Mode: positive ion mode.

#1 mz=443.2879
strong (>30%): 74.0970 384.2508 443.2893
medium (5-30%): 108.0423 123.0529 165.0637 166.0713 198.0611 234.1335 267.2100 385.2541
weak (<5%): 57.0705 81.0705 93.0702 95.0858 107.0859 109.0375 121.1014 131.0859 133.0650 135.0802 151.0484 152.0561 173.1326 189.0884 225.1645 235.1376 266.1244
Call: Tentative formulas, best first: C19H44N2O7P+ (score 0.25, explains 76%). By mass alone: 74.0970 C4H12N+. Observed at 401 s.

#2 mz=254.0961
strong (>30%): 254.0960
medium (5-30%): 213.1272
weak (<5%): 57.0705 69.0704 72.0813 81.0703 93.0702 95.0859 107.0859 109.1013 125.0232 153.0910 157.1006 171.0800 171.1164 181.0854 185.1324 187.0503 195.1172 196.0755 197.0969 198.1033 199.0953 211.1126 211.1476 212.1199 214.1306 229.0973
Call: By mass alone: 109.1013 C8H13+, 107.0859 C8H11+, 95.0859 C7H11+, 93.0702 C7H9+, 81.0703 C6H9+, 72.0813 C4H10N+, 69.0704 C5H9+. Observed at 405 s.

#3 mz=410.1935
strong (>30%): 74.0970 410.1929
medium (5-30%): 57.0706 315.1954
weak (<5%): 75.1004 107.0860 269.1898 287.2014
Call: Ion formula probably C22H29NNaO5+. Confidence 0.51. Observed at 406 s.
Peak assignments: 57.0706 C4H9+ | 74.0970 C4H12N+ | 315.1954 C20H27O3+ (loss of C2H2NNaO2) | 410.1929 precursor

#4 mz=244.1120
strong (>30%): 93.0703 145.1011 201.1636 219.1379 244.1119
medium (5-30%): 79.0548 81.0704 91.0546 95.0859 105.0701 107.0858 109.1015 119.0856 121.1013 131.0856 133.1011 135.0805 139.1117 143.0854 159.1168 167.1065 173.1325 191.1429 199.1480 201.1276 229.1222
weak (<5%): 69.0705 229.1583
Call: By mass alone: 139.1117 C9H15O+, 135.0805 C9H11O+, 119.0856 C9H11+, 109.1015 C8H13+, 107.0858 C8H11+, 105.0701 C8H9+, 95.0859 C7H11+, 93.0703 C7H9+, 91.0546 C7H7+, 81.0704 C6H9+, 79.0548 C6H7+. Observed at 411 s.

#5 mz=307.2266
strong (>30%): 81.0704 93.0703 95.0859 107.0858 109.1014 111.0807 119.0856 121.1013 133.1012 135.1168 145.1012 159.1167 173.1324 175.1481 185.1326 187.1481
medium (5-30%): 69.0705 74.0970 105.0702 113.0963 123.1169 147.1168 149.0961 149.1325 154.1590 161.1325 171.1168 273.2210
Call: Ion C19H31O3+, likely [M+H]+ of C19H30O3; structure open. Confidence 0.78. Observed at 412 s.
Peak assignments: 69.0705 C5H9+ | 81.0704 C6H9+ | 93.0703 C7H9+ | 95.0859 C7H11+ | 105.0702 C8H9+ | 107.0858 C8H11+ | 109.1014 C8H13+ | 111.0807 C7H11O+ | 113.0963 C7H13O+ | 119.0856 C9H11+ | 123.1169 C9H15+ | 135.1168 C10H15+ | 149.0961 C10H13O+ | 149.1325 C11H17+ | 161.1325 C12H17+ | 173.1324 C13H17+ | 175.1481 C13H19+ | 187.1481 C14H19+

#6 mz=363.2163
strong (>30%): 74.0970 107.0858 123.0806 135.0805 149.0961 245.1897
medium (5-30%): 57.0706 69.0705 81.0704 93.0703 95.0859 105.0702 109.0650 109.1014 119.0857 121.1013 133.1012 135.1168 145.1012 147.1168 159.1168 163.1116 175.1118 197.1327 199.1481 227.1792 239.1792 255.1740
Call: Ion C21H31O5+, likely [M+H]+ of C21H30O5; structure open. Confidence 0.95. Observed at 413 s.
Chance of each structure for C21H30O5 [M+H]+: CC1(COC(=O)CCC(=O)O)CCCC2(C)C3CCC(=O)C=C3CCC12: 0.18 | C=CC1CCC23CCC(=O)C2C(C(C)CC3)C(OC(=O)COC(C)=O)C1: 0.06 | not listed: 0.76
Peak assignments: 57.0706 C4H9+ | 69.0705 C5H9+ | 81.0704 C6H9+ | 93.0703 C7H9+ | 95.0859 C7H11+ | 105.0702 C8H9+ | 107.0858 C8H11+ | 109.0650 C7H9O+ | 109.1014 C8H13+ | 119.0857 C9H11+ | 123.0806 C8H11O+ | 135.0805 C9H11O+ | 135.1168 C10H15+ | 149.0961 C10H13O+ | 163.1116 C11H15O+ | 175.1118 C12H15O+ | 197.1327 C15H17+ | 199.1481 C15H19+ | 227.1792 C17H23+ | 239.1792 C18H23+ | 245.1897 C17H25O+ | 255.1740 C18H23O+

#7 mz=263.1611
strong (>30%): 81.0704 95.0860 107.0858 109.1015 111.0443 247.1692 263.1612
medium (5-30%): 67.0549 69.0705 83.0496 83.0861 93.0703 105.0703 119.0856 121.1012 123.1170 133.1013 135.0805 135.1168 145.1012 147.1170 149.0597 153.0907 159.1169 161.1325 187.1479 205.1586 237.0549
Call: Ion formula probably C14H24NaO3+. Confidence 0.88. Observed at 415 s.
Peak assignments: 67.0549 C5H7+ | 69.0705 C5H9+ | 81.0704 C6H9+ | 83.0496 C5H7O+ | 83.0861 C6H11+ | 93.0703 C7H9+ | 95.0860 C7H11+ | 105.0703 C8H9+ | 107.0858 C8H11+ | 109.1015 C8H13+ | 111.0443 C6H7O2+ | 119.0856 C9H11+ | 123.1170 C9H15+ | 135.0805 C9H11O+ | 135.1168 C10H15+ | 153.0907 C9H13O2+ | 161.1325 C12H17+ | 187.1479 C14H19+ (loss of H5NaO3) | 205.1586 C14H21O+ (loss of H3NaO2) | 263.1612 precursor

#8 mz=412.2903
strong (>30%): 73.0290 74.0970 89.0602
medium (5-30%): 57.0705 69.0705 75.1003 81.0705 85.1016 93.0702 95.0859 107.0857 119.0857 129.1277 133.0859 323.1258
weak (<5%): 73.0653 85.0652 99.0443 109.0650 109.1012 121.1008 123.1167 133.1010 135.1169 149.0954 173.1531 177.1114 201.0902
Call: Ion formula probably C19H42NO8+. Confidence 0.58. Observed at 418 s.
Peak assignments: 57.0705 C4H9+ | 69.0705 C5H9+ | 73.0290 C3H5O2+ | 74.0970 C4H12N+ | 81.0705 C6H9+ | 85.1016 C6H13+ | 89.0602 C4H9O2+ | 93.0702 C7H9+ | 95.0859 C7H11+ | 107.0857 C8H11+ | 119.0857 C9H11+ | 129.1277 C8H17O+

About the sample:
Source given for the study: environmental samples
Instrument: Q Exactive HF
Preparation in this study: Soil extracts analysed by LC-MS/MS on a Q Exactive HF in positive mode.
Material: forest soil
Setting: forest
Method: positive mode LC-MS/MS, Q Exactive HF
Title: Tuebingen Forest Soil Meta-Metabolome
